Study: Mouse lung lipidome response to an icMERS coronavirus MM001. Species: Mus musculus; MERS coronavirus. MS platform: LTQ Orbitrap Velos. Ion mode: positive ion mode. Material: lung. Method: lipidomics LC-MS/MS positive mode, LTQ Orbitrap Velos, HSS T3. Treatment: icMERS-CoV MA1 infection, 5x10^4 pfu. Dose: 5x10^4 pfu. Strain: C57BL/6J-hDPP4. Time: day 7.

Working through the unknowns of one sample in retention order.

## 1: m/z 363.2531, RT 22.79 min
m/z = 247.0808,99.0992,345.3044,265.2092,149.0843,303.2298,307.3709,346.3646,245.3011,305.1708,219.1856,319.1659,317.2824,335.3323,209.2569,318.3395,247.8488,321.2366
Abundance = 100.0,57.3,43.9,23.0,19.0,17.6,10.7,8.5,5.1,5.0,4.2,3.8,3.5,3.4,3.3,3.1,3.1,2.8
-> Tentative composition C22H35O4+. Much of the strong signal is not assigned to this ion.

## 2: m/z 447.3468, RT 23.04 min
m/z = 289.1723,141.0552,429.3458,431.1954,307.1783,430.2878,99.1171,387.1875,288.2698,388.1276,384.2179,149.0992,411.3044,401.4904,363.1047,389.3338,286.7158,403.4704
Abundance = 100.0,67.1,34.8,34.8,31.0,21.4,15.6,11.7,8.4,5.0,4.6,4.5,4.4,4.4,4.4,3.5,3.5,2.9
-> By mass alone: 141.0552 C7H9O3+, 99.1171 C7H15+. No confident formula. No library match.

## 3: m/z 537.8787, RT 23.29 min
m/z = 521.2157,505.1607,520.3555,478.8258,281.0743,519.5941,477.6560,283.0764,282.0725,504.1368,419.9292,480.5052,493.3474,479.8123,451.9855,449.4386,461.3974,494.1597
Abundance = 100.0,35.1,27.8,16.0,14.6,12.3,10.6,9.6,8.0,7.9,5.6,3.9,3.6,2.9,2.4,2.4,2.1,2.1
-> Likely inorganic or metal-containing ion. A better scan would help confirm this.

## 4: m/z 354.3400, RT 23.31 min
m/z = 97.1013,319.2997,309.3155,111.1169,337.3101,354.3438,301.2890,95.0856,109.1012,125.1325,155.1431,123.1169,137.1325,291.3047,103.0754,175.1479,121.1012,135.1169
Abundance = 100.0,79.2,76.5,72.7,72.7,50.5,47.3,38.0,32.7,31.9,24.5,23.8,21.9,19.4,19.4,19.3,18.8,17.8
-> By mass alone: 137.1325 C10H17+, 135.1169 C10H15+, 125.1325 C9H17+, 123.1169 C9H15+, 121.1012 C9H13+, 111.1169 C8H15+, 109.1012 C8H13+, 97.1013 C7H13+, 95.0856 C7H11+. No confident formula. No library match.

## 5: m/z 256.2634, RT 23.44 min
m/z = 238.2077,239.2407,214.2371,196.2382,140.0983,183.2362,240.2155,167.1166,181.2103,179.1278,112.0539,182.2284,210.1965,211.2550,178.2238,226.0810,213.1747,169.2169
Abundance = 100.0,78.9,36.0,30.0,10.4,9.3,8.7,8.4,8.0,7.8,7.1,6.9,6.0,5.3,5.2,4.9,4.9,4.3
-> Tentative composition C16H34NO+.

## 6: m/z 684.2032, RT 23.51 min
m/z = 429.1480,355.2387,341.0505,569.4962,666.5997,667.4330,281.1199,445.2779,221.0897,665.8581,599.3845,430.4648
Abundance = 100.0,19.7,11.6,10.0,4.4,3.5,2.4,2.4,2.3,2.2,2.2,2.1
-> Likely siloxane background ion. A better scan would help confirm this.

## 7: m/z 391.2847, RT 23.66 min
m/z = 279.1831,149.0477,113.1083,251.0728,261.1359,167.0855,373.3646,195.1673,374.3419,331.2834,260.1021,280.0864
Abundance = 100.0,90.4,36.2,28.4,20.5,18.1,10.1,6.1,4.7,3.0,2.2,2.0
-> Tentative composition C24H39O4+. A better scan would help confirm this. Much of the strong signal is not assigned to this ion.

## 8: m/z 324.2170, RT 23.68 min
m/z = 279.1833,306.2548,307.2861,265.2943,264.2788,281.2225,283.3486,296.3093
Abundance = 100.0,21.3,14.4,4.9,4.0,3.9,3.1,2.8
label = C16H25NO3+•,-,-,-,-,-,-,-
-> Tentative composition C18H30NO4+.

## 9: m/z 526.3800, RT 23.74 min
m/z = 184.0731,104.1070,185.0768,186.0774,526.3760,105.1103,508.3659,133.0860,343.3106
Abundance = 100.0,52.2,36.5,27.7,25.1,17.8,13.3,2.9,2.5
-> Tentative composition C26H55NO7P+. What was isolated is the M+2 isotope of that ion.

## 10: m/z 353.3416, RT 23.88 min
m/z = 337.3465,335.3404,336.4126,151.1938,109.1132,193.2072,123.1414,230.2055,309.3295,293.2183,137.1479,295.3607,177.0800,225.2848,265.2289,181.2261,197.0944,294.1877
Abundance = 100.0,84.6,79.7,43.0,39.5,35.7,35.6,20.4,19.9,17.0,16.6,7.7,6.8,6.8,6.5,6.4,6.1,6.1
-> Ion formula C23H45O2+; adduct and structure open. A better scan would help confirm this. Much of the strong signal is not assigned to this ion.

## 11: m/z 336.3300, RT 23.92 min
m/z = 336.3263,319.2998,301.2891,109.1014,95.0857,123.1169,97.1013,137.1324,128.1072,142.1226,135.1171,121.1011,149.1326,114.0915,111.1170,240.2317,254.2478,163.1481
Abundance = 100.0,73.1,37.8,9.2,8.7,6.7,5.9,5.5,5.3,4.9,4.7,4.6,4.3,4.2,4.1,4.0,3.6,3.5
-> By mass alone: 135.1171 C10H15+, 123.1169 C9H15+, 121.1011 C9H13+, 111.1170 C8H15+, 109.1014 C8H13+, 97.1013 C7H13+, 95.0857 C7H11+. No confident formula. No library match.

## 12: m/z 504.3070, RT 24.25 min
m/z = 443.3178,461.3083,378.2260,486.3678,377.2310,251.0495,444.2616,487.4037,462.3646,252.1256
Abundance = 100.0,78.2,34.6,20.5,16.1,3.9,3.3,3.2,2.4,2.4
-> Ion formula C23H48NNaO7P+; adduct and structure open. A better scan would help confirm this.

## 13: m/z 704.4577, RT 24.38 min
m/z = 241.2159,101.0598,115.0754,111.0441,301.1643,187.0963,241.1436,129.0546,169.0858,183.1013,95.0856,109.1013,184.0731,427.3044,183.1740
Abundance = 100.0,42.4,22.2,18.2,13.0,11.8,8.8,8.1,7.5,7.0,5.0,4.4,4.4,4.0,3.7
label = C15H29O2+,C5H9O2+,C6H11O2+,C6H7O2+,C15H25O6+,C9H15O4+,C13H21O4+,C6H9O3+,C9H13O3+,C10H15O3+,C7H11+,C8H13+,-,-,-
-> Ion C36H66NO12+, likely [M+NH4]+ of C36H62O12; structure open.

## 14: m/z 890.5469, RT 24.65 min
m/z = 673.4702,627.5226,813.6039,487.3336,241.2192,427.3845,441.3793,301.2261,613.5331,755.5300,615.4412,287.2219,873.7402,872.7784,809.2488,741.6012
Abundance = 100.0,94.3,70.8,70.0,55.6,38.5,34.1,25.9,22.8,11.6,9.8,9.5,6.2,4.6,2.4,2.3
label = C33H69O13+,-,-,C37H43+,-,-,-,-,C44H69O+,C42H75O11+,-,C16H31O4+,-,-,-,-
-> Tentative composition C45H80NO16+.

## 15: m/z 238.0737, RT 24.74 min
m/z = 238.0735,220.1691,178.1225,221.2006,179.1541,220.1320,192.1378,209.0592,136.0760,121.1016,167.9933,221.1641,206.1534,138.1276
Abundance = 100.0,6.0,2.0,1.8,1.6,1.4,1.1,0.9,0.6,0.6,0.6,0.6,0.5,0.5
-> By mass alone: 136.0760 C8H10NO+, 121.1016 C9H13+. No confident formula. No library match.

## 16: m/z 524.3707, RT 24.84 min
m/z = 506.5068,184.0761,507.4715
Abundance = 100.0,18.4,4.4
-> Ion formula C26H55NO7P+; adduct and structure open. Much of the strong signal is not assigned to this ion.

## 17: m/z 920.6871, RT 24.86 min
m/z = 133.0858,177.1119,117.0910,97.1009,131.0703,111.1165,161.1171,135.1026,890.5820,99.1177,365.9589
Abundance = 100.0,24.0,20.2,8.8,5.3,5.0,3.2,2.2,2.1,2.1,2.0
label = C6H13O3+,C8H17O4+,C6H13O2+,C7H13+,C6H11O3+,C8H15+,-,-,-,-,-
-> Ion C46H98NO16+, likely [M+NH4]+ of C46H94O16; structure open.
Chance of each structure for C46H94O16 [M+NH4]+: CCCCCCCCCCCCCCCCOCCOCCOCCOCCOCCOCCOCCOCCOCCOCCOCCOCCOCCOCCOCCO 45%; something else 55%

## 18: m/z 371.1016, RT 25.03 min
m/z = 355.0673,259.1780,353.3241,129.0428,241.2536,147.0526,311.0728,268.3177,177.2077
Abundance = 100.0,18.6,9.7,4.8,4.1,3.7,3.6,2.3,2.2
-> Likely siloxane background ion. A better scan would help confirm this.

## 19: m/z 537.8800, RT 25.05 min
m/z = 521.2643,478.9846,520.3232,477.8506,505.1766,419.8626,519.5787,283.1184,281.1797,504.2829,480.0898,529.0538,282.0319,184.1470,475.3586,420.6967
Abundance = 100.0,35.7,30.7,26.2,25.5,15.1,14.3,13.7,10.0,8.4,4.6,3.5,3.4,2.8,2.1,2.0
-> Likely inorganic or metal-containing ion. A better scan would help confirm this.

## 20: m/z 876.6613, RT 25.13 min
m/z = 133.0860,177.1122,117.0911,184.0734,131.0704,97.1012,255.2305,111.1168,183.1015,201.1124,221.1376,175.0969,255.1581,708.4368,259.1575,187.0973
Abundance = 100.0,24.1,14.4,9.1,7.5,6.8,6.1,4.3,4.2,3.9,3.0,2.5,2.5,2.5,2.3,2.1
label = C6H13O3+,C8H17O4+,C6H13O2+,-,C6H11O3+,C7H13+,C16H31O2+,C8H15+,C10H15O3+,-,-,-,-,-,-,-
-> Ion C44H94NO15+, likely [M+NH4]+ of C44H90O15; structure open.
Chance of each structure for C44H90O15 [M+NH4]+: CCCCCCCCCCCCCCCCOCCOCCOCCOCCOCCOCCOCCOCCOCCOCCOCCOCCOCCOCCO 48%; something else 52%

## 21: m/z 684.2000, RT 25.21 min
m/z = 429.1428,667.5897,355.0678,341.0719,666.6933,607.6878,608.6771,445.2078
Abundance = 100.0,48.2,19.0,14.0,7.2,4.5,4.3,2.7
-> Likely siloxane background ion. A better scan would help confirm this.

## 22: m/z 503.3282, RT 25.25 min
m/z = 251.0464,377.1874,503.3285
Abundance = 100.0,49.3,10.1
label = C12H12O4P+,C21H30O4P+,precursor
-> Ion C30H48O4P+, likely [M+H]+ of C30H47O4P; structure open.
Chance of each structure for C30H47O4P [M+H]+: bis(4-nonylphenyl) hydrogen phosphate, CCCCCCCCCc1ccc(OP(=O)(O)Oc2ccc(CCCCCCCCC)cc2)cc1 48%; bis[4-(6-methyloctan-3-yl)phenyl] hydrogen phosphate, CCC(C)CCC(CC)c1ccc(OP(=O)(O)Oc2ccc(C(CC)CCC(C)CC)cc2)cc1 4%; dinonyl (2-phenylphenyl) phosphate, CCCCCCCCCOP(=O)(OCCCCCCCCC)Oc1ccccc1-c1ccccc1 4%; something else 44%

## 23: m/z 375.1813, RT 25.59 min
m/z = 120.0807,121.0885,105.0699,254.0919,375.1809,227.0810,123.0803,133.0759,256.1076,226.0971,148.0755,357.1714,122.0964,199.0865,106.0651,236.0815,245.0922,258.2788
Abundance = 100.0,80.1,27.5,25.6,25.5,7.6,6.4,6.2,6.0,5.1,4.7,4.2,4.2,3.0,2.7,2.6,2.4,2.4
label = C8H10N+,C8H11N+•,C8H9+,C14H12N3O2+,precursor,C13H11N2O2+,C8H11O+,C8H9N2+,C14H14N3O2+,C13H12N3O+,C9H10NO+,C22H21N4O+ (loss of H2O),C8H12N+,-,-,-,-,-
-> Ion C22H23N4O2+, likely [M+H]+ of C22H22N4O2; structure open.
Chance of each structure for C22H22N4O2 [M+H]+: 4,6-bis[(2,4-dimethylphenyl)diazenyl]benzene-1,3-diol, Cc1ccc(N=Nc2cc(N=Nc3ccc(C)cc3C)c(O)cc2O)c(C)c1 10%; Cc1ccc(NN=c2ccc(=O)c(=NNc3ccc(C)cc3C)c2=O)c(C)c1 10%; something else 80%

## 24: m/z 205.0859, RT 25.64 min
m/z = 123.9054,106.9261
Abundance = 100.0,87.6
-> Tentative composition C12H13O3+. A better scan would help confirm this.

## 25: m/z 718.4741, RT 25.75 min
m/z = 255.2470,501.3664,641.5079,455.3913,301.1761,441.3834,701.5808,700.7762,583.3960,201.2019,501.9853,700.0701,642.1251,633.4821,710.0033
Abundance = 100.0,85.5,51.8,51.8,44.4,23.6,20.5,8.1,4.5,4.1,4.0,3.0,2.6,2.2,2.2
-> Tentative composition C37H68NO12+. A better scan would help confirm this. Much of the strong signal is not assigned to this ion.
